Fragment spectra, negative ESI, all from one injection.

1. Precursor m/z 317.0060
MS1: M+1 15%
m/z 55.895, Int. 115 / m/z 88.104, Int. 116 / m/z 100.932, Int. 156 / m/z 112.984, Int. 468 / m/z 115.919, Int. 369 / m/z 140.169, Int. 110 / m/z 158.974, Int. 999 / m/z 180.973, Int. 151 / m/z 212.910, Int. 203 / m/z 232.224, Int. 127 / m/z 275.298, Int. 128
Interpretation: Reads as inorganic or metal-containing ion. It comes off at 1900 s. CE 21.5.

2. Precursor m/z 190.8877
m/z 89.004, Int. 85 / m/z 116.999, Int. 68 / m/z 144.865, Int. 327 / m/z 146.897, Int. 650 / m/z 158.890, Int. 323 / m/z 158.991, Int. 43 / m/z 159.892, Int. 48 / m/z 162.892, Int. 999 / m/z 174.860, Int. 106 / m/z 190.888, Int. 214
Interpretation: Reads as inorganic or metal-containing ion. The spectrum may be mixed. It comes off at 1900 s. CE 21.5.

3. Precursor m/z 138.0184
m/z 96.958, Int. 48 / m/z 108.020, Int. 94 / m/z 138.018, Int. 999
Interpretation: Reads as inorganic or metal-containing ion. This scan alone may not settle the call. It comes off at 1900 s. CE 21.5.

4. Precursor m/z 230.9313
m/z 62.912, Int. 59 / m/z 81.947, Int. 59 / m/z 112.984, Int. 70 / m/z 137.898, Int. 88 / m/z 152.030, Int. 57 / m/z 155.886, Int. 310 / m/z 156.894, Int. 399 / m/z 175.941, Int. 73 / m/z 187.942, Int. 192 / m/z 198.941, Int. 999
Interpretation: Reads as inorganic or metal-containing ion. It comes off at 1901 s. CE 21.5.

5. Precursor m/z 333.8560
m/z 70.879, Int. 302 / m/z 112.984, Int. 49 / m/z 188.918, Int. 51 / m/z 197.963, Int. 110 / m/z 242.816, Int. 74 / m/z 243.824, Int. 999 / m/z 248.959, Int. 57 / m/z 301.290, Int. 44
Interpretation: Reads as inorganic or metal-containing ion. This scan alone may not settle the call. It comes off at 1901 s. CE 21.5.

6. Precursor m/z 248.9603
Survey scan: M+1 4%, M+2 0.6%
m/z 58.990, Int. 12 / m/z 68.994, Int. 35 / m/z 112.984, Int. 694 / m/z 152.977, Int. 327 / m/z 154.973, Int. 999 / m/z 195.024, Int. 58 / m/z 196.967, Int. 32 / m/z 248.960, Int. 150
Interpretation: Reads as inorganic or metal-containing ion. It comes off at 1901 s. CE 21.5.

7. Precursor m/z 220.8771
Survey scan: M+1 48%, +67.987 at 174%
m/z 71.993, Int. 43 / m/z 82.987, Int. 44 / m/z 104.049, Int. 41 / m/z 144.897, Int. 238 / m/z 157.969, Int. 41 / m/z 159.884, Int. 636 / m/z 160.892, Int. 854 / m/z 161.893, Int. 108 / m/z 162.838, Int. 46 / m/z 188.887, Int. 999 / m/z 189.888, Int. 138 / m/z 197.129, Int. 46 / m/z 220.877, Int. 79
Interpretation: Reads as inorganic or metal-containing ion. It comes off at 1901 s. CE 21.5.

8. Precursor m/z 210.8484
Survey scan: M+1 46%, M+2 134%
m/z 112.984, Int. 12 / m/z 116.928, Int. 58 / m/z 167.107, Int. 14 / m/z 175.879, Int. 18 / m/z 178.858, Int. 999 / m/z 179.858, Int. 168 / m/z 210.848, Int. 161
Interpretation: Reads as inorganic or metal-containing ion. It comes off at 1903 s. CE 21.5.

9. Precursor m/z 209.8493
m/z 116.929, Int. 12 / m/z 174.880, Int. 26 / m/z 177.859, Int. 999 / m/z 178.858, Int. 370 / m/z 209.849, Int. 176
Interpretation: Reads as inorganic or metal-containing ion. It comes off at 1903 s. CE 21.5.

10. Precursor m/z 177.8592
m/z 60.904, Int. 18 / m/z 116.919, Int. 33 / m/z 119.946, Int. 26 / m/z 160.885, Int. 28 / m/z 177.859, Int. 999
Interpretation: Reads as inorganic or metal-containing ion. It comes off at 1903 s. CE 21.5.

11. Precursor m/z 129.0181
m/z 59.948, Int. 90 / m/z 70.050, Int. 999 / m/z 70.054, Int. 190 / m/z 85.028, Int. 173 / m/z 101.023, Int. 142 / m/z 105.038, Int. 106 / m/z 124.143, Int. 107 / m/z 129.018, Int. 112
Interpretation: Reads as inorganic or metal-containing ion. This scan alone may not settle the call. The spectrum may be mixed. It comes off at 1904 s. CE 21.5.

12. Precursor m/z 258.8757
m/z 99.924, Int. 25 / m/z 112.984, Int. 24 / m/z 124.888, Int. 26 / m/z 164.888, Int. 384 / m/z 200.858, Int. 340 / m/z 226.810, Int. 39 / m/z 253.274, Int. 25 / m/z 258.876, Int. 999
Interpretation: Reads as inorganic or metal-containing ion. This scan alone may not settle the call. It comes off at 1904 s. CE 21.5.

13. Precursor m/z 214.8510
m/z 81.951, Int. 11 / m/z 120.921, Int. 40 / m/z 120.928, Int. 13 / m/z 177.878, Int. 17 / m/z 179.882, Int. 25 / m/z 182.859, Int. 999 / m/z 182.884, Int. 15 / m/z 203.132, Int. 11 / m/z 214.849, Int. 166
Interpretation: Reads as inorganic or metal-containing ion. This scan alone may not settle the call. The spectrum may be mixed. It comes off at 1904 s. CE 21.5.

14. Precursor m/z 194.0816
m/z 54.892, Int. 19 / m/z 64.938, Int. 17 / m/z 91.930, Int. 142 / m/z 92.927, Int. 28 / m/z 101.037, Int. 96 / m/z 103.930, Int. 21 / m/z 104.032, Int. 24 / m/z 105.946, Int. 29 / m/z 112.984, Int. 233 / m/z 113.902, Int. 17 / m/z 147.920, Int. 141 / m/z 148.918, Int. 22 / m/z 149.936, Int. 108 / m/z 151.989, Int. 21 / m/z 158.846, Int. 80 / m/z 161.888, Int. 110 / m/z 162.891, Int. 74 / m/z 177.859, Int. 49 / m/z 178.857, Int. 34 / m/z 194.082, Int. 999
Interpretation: Reads as inorganic or metal-containing ion. This scan alone may not settle the call. The spectrum may be mixed. It comes off at 1904 s. CE 21.5.

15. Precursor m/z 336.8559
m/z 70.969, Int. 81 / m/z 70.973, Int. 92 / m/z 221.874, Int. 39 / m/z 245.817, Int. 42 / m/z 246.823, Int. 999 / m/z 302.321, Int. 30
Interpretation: Reads as inorganic or metal-containing ion. It comes off at 1905 s. CE 21.5.

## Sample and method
Sample origin: Solanum lycopersicum
Instrument: Thermo Q Exactive Plus Orbitrap
Method: C30 reversed phase, negative mode
Strain: Moneymaker
Treatment: control (no waterlogging)
Material: roots
Extract: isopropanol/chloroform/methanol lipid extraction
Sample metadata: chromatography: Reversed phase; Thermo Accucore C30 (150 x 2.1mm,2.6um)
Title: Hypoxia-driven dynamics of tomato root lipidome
